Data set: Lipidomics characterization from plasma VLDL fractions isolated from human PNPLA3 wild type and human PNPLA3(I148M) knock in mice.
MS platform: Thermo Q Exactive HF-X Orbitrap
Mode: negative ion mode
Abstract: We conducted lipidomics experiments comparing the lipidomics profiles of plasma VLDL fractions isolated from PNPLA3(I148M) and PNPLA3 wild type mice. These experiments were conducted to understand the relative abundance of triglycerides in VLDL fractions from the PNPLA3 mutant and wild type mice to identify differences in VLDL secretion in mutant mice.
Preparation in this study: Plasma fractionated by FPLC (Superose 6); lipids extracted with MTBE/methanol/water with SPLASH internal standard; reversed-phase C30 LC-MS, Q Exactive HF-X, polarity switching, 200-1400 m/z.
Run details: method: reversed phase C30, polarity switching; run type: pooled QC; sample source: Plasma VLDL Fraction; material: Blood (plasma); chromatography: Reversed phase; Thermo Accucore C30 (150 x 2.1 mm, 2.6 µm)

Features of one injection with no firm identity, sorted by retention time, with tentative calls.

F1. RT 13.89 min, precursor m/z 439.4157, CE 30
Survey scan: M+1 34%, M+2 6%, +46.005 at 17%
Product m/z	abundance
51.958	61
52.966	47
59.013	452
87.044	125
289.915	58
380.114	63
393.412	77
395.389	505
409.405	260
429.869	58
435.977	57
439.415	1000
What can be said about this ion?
Best ion formula, uncertain: C28H55O3-. The call may need more than this one scan. (p = 0.79).
Peak assignments: 439.415 = C28H55O3- (precursor); 409.405 = C27H53O2- (CH2O lost); 395.389 = C26H51O2- (C2H4O lost); 87.044 = C4H7O2-; 59.013 = C2H3O2-

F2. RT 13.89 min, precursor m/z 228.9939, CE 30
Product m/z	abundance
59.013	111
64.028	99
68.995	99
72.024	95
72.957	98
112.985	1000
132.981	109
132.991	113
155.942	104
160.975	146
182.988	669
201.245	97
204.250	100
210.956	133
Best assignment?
The ion is C4H3F6O4-. Class: Organooxygen compounds. A better scan would help confirm this. (p = 0.96) The spectrum may be mixed.
Peak assignments: 182.988 = C3HF6O2- (CH2O2 lost); 132.991 = C2HF4O2- (C2H2F2O2 lost); 112.985 = C2F3O2-; 68.995 = CF3-

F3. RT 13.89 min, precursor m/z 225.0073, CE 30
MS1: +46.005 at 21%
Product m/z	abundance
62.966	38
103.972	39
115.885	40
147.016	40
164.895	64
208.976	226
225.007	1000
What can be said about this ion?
Reads as inorganic or metal-containing ion. (p = 0.65)

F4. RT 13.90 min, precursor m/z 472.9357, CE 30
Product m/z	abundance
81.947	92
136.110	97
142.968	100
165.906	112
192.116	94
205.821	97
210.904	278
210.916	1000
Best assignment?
Reads as inorganic or metal-containing ion. (p = 0.65) The spectrum may be mixed.

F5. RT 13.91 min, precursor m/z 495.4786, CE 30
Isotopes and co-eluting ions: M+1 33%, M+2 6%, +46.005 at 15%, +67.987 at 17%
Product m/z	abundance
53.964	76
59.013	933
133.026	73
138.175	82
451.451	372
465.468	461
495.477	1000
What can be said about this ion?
The ion is C32H63O3-.

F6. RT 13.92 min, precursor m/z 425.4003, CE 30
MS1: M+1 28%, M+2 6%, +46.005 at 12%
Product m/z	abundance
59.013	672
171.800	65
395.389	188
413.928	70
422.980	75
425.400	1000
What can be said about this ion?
The ion is C27H53O3-.

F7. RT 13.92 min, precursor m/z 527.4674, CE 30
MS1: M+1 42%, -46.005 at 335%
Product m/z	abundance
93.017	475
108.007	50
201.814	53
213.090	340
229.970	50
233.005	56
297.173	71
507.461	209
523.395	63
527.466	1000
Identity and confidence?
Best ion formula, uncertain: C32H63O5-. This ion alone may not settle the call.

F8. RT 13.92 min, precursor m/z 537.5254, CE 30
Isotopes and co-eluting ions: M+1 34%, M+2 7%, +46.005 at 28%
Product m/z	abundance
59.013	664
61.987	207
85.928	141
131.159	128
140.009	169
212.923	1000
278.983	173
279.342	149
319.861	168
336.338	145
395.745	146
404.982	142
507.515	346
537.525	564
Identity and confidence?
Reads as inorganic or metal-containing ion. (p = 0.65)

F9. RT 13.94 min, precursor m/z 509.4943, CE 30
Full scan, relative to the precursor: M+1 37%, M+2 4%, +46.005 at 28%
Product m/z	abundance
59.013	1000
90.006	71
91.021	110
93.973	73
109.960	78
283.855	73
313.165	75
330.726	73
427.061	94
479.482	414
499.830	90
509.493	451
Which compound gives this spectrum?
Best ion formula, uncertain: C33H65O3-.

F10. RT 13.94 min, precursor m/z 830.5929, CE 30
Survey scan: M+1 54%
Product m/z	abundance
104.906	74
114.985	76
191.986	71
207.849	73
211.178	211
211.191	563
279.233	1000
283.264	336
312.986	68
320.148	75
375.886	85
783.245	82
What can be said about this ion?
Probably PC 36:2, C44H84NO8P, as [M+HCOO]-. (p = 0.74).
Peak assignments: 320.148 = C10H27NO8P-; 283.264 = C18H35O2-; 279.233 = C18H31O2-

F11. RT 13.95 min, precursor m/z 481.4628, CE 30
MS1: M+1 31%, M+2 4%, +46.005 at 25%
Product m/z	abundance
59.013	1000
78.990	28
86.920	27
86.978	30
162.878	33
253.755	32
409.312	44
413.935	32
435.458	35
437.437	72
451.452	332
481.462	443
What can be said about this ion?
The ion is C31H61O3-.

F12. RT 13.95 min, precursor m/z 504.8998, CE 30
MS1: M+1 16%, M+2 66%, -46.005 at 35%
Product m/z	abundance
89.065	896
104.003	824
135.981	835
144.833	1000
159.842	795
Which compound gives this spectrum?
Reads as inorganic or metal-containing ion. (p = 0.65)

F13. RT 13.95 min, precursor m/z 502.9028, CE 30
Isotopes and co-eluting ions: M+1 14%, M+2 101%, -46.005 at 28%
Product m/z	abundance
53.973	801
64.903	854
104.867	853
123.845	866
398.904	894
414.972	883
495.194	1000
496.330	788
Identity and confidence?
Reads as inorganic or metal-containing ion. (p = 0.65)

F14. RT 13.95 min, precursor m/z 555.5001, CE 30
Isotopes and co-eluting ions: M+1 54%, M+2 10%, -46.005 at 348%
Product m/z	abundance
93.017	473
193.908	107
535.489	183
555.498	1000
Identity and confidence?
Best ion formula, uncertain: C34H67O5-. This ion alone may not settle the call.

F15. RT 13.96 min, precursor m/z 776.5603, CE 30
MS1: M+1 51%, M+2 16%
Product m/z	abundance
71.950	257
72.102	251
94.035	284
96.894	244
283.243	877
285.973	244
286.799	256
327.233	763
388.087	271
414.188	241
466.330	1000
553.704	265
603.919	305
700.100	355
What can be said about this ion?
Best ion formula, uncertain: C45H79NO7P-. A better scan would help confirm this.

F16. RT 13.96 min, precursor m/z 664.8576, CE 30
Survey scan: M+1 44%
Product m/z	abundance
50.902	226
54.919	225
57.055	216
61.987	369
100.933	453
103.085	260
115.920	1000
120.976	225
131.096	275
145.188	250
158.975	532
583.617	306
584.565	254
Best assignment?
Reads as inorganic or metal-containing ion. (p = 0.65)

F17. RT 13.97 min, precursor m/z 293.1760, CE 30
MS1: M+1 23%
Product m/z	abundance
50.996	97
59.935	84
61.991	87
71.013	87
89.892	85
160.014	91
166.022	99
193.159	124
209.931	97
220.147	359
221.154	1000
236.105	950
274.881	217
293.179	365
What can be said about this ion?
Tentatively CC(C)(C)C1=CC(O)(CCC(=O)O)C=C(C(C)(C)C)C1=O or a related isomer (C17H26O4, [M-H]-). (p = 0.50).
Peak assignments: 236.105 = C13H16O4-•; 221.154 = C14H21O2- (C3H4O2 lost); 220.147 = C14H20O2-•; 193.159 = C13H21O-
Structure candidates for C17H26O4 [M-H]-, most likely first: 33% CC(C)(C)C1=CC(O)(CCC(=O)O)C=C(C(C)(C)C)C1=O; 10% 2-(3,5-ditert-butyl-4-hydroxyphenoxy)propanoic acid, CC(Oc1cc(C(C)(C)C)c(O)c(C(C)(C)C)c1)C(=O)O; 57% other

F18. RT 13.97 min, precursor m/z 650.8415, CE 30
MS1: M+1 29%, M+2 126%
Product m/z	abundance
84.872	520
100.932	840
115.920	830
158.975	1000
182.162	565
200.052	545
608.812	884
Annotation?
Reads as inorganic or metal-containing ion. (p = 0.65)

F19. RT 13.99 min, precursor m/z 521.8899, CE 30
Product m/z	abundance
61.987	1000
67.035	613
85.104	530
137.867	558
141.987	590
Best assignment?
Reads as inorganic or metal-containing ion. (p = 0.65) The spectrum may be mixed.

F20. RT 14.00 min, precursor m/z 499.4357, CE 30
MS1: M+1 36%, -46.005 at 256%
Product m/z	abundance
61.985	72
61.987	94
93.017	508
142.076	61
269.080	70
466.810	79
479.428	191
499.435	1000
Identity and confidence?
Best ion formula, uncertain: C30H59O5-. This ion alone may not settle the call.

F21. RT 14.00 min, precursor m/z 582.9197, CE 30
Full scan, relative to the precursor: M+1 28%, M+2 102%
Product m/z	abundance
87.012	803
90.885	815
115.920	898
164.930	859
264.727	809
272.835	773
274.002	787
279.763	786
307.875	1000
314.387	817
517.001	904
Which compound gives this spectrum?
Reads as inorganic or metal-containing ion. (p = 0.65)

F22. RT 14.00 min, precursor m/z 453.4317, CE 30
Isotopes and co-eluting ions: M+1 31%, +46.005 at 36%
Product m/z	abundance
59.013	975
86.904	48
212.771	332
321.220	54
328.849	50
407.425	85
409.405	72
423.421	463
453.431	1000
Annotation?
The ion is C29H57O3-.

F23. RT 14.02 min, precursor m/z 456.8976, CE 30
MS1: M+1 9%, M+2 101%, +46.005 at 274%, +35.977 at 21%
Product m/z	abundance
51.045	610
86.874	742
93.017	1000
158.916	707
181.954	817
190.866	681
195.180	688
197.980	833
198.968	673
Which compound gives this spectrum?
Reads as inorganic or metal-containing ion. (p = 0.65)

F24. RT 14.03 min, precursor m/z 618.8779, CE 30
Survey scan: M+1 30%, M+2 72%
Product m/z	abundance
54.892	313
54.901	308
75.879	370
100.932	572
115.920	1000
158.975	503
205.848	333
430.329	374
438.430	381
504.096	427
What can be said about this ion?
Reads as inorganic or metal-containing ion. (p = 0.65)

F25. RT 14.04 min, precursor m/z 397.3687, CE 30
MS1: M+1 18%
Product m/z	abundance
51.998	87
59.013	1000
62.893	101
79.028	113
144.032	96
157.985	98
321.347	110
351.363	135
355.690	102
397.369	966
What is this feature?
Best ion formula, uncertain: C25H49O3-.

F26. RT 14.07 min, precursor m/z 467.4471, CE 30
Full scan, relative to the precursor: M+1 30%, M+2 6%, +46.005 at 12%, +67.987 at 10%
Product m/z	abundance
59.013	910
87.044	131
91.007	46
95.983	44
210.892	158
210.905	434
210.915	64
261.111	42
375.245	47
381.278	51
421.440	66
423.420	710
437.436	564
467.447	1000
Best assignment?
The ion is C30H59O3-.

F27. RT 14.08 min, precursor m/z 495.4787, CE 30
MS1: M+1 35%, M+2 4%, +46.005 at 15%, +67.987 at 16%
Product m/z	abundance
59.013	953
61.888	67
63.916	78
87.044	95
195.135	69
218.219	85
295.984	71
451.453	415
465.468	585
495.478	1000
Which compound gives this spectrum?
The ion is C32H63O3-.

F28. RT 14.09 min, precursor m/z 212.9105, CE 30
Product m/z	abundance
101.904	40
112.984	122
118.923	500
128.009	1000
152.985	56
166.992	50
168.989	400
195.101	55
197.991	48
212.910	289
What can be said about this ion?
Reads as inorganic or metal-containing ion. (p = 0.80) The spectrum may be mixed.

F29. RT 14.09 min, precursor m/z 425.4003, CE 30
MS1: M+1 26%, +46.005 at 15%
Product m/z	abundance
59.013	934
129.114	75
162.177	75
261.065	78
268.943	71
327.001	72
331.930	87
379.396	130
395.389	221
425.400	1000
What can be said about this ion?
Best ion formula, uncertain: C27H53O3-. A better scan would help confirm this.
